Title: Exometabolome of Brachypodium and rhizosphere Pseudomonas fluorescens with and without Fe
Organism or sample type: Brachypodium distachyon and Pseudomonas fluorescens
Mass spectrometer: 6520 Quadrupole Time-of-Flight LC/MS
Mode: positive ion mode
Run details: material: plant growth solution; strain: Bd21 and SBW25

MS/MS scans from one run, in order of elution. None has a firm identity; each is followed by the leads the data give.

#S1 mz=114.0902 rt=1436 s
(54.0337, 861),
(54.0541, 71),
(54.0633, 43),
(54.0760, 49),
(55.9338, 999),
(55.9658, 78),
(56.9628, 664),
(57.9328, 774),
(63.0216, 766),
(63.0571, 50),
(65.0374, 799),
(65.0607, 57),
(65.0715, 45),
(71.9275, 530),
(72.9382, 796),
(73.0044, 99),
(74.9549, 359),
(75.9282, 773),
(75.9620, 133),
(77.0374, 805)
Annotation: Ion C6H12NO+, likely [M+H]+ of C6H11NO; structure open. Much of the strong signal is not assigned to this ion.

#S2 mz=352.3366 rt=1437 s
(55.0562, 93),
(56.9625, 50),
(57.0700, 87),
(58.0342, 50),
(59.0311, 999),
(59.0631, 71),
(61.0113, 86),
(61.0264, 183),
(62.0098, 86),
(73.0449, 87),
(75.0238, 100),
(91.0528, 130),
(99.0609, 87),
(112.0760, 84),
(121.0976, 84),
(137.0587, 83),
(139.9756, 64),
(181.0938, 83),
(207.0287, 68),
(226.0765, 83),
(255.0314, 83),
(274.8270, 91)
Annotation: Small ions: 91.0528 C7H7+, 57.0700 C4H9+.

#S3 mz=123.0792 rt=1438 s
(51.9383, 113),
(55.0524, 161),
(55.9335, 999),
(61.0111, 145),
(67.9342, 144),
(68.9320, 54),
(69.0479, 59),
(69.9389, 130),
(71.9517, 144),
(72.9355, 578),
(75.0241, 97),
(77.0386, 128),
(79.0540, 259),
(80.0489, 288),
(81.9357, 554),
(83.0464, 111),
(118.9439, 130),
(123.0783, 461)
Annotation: Ion formula probably C8H11O+. Much of the strong signal is not assigned to this ion.

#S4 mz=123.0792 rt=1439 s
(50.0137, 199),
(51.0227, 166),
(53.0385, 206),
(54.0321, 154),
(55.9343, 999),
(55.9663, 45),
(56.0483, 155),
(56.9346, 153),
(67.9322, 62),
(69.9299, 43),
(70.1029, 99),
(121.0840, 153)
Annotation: Ion C8H11O+, likely [M+H]+ of C8H10O; structure open. Much of the strong signal is not assigned to this ion.

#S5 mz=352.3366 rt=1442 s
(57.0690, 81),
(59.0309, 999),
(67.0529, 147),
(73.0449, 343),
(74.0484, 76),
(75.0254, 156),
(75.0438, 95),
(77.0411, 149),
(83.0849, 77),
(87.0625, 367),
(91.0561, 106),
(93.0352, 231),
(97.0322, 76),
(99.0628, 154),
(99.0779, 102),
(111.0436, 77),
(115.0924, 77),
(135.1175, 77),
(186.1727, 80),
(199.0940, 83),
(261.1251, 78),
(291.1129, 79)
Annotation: Small ions: 111.0436 C6H7O2+, 83.0849 C6H11+, 75.0438 C3H7O2+, 67.0529 C5H7+, 57.0690 C4H9+.

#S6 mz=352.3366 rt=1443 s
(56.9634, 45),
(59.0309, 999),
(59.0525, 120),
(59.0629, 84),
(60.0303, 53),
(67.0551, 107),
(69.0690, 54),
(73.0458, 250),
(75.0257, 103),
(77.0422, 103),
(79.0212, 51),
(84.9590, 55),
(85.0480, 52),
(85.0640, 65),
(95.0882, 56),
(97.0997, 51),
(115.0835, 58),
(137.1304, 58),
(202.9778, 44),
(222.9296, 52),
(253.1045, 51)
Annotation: Small ions: 97.0997 C7H13+, 69.0690 C5H9+.

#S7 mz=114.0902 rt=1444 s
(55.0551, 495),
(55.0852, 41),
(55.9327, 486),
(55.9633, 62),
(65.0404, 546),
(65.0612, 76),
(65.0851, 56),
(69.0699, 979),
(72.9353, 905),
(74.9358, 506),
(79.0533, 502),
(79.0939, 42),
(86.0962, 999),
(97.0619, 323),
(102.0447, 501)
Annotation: Ion C6H12NO+, likely [M+H]+ of C6H11NO; structure open.

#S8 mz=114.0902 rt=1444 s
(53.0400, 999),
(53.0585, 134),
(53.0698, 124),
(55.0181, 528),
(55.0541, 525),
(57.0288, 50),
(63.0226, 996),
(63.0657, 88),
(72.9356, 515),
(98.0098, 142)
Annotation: The ion is C6H12NO+.

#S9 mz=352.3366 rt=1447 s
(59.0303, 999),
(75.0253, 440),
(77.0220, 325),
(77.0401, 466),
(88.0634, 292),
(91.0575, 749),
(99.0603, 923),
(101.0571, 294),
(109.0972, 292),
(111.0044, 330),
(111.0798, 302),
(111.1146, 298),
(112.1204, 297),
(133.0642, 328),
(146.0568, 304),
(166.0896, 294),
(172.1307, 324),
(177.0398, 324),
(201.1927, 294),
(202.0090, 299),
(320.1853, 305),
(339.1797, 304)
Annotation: Small ions: 111.0798 C7H11O+, 77.0220 C2H5O3+.

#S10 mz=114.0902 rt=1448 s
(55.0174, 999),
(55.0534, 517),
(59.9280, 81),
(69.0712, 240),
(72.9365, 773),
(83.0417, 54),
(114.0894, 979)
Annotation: The ion is C6H12NO+. This scan alone may not settle the call. Confidence 0.94.
Fragment ions: 114.0894 precursor; 55.0534 C4H7+; 55.0174 C3H3O+

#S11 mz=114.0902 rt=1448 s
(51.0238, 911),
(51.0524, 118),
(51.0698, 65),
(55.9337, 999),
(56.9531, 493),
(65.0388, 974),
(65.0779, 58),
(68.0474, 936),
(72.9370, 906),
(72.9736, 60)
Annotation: The ion is C6H12NO+. This scan alone may not settle the call. Much of the strong signal is not assigned to this ion.

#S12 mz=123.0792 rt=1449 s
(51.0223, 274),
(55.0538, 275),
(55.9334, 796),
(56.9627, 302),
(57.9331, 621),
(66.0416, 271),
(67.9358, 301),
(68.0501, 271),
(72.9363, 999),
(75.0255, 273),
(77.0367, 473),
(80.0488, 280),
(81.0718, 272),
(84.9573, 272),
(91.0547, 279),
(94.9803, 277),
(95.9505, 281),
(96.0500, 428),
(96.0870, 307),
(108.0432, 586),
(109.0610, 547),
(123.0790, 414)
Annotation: Ion formula probably C8H11O+. Much of the strong signal is not assigned to this ion.

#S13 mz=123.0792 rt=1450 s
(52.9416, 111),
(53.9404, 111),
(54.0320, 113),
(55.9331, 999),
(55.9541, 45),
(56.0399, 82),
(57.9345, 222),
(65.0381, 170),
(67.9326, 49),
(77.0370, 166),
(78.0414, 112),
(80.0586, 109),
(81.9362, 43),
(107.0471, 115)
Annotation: Ion C8H11O+, likely [M+H]+ of C8H10O; structure open. Much of the strong signal is not assigned to this ion.

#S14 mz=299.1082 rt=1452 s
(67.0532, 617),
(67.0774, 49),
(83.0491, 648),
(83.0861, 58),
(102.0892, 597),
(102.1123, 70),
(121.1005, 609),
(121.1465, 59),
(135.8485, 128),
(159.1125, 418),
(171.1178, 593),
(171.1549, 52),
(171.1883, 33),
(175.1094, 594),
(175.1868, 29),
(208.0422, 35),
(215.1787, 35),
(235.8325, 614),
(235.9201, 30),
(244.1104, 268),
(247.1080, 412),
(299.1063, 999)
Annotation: Ion formula probably C12H20NaO7+. This scan alone may not settle the call.

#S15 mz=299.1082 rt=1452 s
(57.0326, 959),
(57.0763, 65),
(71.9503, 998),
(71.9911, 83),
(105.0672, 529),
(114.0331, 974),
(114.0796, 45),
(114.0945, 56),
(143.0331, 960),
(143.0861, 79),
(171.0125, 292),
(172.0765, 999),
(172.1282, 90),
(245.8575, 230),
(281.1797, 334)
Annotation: The ion is C12H20NaO7+. This scan alone may not settle the call. Much of the strong signal is not assigned to this ion.

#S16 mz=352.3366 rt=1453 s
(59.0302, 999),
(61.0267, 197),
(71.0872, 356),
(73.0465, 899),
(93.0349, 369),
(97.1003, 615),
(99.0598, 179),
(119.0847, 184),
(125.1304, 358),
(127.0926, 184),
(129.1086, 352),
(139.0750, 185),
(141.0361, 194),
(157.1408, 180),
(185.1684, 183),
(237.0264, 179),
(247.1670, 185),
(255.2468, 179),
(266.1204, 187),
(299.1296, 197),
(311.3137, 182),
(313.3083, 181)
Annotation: Small ions: 139.0750 C8H11O2+, 125.1304 C9H17+, 119.0847 C9H11+, 97.1003 C7H13+.

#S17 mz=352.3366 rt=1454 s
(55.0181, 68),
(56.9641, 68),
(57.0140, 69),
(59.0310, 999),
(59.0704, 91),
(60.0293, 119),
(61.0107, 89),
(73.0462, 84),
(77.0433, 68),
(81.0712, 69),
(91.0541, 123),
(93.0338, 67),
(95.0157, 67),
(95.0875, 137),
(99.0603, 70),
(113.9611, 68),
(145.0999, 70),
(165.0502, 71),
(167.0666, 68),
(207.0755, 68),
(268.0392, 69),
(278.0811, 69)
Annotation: Small ions: 145.0999 C11H13+, 91.0541 C7H7+, 55.0181 C3H3O+.

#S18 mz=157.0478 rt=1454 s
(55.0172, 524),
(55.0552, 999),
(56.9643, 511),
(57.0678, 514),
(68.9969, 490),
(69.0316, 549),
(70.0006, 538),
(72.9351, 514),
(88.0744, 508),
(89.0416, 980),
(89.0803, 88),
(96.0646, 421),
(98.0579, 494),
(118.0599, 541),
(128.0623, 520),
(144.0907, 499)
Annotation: Ion formula probably C7H9O4+. Much of the strong signal is not assigned to this ion.

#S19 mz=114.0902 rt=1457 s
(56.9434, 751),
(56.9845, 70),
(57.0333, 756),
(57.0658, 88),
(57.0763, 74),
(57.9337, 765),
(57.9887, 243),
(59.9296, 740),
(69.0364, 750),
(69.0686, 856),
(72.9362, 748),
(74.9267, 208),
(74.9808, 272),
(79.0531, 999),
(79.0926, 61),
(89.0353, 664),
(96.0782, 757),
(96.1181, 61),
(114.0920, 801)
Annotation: Losses from the precursor: H2O + NH3 to 79.0531, CH3NO to 69.0686. Small ions: 69.0686 C5H9+, 57.0333 C3H5O+.

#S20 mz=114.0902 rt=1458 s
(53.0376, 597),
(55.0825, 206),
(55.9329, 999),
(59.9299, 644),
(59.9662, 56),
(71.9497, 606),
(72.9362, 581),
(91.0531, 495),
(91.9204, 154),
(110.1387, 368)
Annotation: Ion formula probably C6H12NO+. Much of the strong signal is not assigned to this ion.

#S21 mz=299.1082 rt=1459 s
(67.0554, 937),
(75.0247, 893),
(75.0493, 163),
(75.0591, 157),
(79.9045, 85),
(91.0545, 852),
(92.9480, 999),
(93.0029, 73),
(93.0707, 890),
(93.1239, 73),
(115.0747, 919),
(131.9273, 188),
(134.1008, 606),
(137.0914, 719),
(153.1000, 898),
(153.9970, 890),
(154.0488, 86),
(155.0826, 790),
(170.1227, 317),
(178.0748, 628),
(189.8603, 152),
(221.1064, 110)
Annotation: Ion formula probably C12H20NaO7+. This scan alone may not settle the call. Much of the strong signal is not assigned to this ion.

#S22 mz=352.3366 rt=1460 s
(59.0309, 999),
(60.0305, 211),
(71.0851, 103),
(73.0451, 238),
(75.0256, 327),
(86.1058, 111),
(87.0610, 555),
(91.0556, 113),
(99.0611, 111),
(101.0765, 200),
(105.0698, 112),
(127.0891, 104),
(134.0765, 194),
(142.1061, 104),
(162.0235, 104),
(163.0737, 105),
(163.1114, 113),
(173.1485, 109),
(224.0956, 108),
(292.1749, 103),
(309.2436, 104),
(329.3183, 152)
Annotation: Small ions: 105.0698 C8H9+, 71.0851 C5H11+.
